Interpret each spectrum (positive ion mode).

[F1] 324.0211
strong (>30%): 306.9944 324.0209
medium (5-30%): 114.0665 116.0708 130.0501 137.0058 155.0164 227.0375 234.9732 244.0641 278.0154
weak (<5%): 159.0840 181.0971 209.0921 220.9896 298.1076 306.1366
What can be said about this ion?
C10H14NO7S2+; most likely C10H13NO7S2 as [M+H]+. No structure assigned. A better scan would help confirm this. Confidence 0.93. CE 15.
Peak assignments: 116.0708 = C5H10NO2+ | 130.0501 = C5H8NO3+ (C5H6O4S2 lost) | 137.0058 = C7H5OS+ (C3H9NO6S lost) | 155.0164 = C7H7O2S+ (C3H7NO5S lost) | 227.0375 = C10H11O4S+ (H3NO3S lost) | 234.9732 = C7H7O5S2+ (C3H7NO2 lost) | 244.0641 = C10H14NO4S+ (SO3 lost) | 278.0154 = C9H12NO5S2+ (CH2O2 lost) | 306.9944 = C10H11O7S2+ (NH3 lost) | 324.0209 = C10H14NO7S2+ (precursor)

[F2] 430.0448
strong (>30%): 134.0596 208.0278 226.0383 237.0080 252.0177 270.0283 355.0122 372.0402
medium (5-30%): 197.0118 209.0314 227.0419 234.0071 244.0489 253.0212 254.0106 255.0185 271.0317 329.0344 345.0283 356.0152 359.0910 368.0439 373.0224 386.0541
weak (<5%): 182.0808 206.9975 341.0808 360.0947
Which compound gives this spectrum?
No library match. No formula scored well. Mass differences fit CO2 to 386.0541, C2H5NO2 to 355.0122. CE 30.

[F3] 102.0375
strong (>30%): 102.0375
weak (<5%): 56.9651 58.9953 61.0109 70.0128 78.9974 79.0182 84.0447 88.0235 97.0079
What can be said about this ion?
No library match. No formula scored well. CE 20.

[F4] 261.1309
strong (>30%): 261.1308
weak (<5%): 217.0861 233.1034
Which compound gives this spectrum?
Composition C10H22NaO6+; not identified further. Another ion of the same compound would help confirm this. CE 10.

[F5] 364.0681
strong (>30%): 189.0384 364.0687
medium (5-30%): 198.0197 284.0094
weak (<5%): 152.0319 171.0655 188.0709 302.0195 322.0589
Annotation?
Tentative composition C16H14NO9+. Another ion of the same compound would help confirm this. CE 20.

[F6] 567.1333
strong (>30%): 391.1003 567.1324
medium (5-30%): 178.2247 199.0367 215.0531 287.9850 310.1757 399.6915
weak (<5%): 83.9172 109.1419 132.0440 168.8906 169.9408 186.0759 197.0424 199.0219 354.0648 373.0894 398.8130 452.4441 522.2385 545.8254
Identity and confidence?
Tentative composition C23H28NaO15+. Confidence 0.55. CE 20.
Peak assignments: 199.0367 = C10H8NaO3+ | 215.0531 = C7H12NaO6+ | 373.0894 = C17H18NaO8+ (C6H10O7 lost) | 391.1003 = C17H20NaO9+ (C6H8O6 lost) | 567.1324 = C23H28NaO15+ (precursor)

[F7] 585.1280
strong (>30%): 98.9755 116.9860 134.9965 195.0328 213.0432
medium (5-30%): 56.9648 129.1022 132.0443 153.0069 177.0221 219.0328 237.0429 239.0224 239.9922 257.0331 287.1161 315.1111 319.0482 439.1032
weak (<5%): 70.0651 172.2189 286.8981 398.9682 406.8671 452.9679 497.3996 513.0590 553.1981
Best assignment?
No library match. No formula scored well. By mass alone: 132.0443 C8H6NO+, 129.1022 C6H13N2O+. CE 40.

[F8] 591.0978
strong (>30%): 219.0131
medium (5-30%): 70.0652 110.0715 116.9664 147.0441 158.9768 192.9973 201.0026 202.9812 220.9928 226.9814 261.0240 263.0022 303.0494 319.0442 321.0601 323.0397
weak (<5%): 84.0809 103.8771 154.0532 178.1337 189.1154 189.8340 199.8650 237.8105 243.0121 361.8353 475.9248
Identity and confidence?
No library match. No formula scored well. By mass alone: 110.0715 C5H8N3+, 70.0652 C4H8N+. Commonly read as 110.0715 (histidine immonium), though other structures fit. CE 50.

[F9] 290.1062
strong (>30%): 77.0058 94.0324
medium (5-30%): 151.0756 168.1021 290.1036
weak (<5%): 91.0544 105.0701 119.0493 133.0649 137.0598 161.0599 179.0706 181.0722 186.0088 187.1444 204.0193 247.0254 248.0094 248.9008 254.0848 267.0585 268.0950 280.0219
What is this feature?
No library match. Formula candidates: C12H20NO5S+ 0.61. The first would be C12H19NO5S as [M+H]+. Under C12H20NO5S+: fragment formulas: 179.0706 C10H11O3+, 168.1021 C9H14NO2+, 151.0756 C9H11O2+, 105.0701 C8H9+, 94.0324 C2H8NOS+, 77.0058 C2H5OS+. CE 20.

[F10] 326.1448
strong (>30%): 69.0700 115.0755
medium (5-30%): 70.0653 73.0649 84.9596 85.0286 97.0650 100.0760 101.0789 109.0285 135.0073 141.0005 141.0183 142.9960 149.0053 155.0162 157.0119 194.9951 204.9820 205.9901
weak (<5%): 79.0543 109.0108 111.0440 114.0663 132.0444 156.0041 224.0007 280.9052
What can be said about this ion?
Tentative composition C12H24NO9+. Confidence 0.81. CE 40.
Peak assignments: 69.0700 = C5H9+ | 73.0649 = C4H9O+ | 79.0543 = C6H7+ | 85.0286 = C4H5O2+ | 97.0650 = C6H9O+ | 109.0285 = C6H5O2+ | 111.0440 = C6H7O2+ | 115.0755 = C6H11O2+ | 141.0183 = C6H5O4+ (C6H19NO5 lost)

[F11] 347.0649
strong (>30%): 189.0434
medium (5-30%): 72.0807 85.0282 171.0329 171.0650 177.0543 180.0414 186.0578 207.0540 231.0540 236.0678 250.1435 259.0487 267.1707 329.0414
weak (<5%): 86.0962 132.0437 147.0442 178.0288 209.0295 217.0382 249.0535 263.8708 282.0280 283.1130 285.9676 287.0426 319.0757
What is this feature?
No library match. No formula scored well. Mass differences fit C6H8O6 to 171.0329. By mass alone: 85.0282 C4H5O2+, 72.0807 C4H10N+. CE 30.

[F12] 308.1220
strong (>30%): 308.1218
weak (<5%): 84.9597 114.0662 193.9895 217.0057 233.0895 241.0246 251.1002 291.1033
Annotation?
Composition C12H19N3NaO5+; not identified further. Another ion of the same compound would help confirm this. CE 20.

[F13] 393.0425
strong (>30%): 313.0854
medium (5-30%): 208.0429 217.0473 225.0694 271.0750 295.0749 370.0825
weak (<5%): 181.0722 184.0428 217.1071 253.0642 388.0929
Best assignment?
Tentative composition C15H14NaO11+. Another ion of the same compound would help confirm this. Some main peaks are unassigned, so the spectrum may be mixed. CE 15.

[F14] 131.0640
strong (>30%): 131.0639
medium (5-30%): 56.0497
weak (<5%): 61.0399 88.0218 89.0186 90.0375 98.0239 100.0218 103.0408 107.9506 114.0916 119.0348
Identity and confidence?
Tentative composition C5H11N2S+. Confidence 0.65. CE 10.
Peak assignments: 56.0497 = C3H6N+ (C2H5NS lost) | 88.0218 = C3H6NS+ (C2H5N lost) | 90.0375 = C3H8NS+ (C2H3N lost) | 100.0218 = C4H6NS+ (CH5N lost) | 131.0639 = C5H11N2S+ (precursor)

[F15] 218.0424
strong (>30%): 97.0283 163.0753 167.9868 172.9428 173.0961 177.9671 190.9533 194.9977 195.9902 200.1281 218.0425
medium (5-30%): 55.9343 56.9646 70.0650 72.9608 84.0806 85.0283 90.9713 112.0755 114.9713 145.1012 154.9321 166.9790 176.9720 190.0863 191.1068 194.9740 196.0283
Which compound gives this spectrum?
Composition C9H9NNaO4+; not identified further. Another ion of the same compound would help confirm this. CE 25.

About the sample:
Study organism: Homo sapiens
Project: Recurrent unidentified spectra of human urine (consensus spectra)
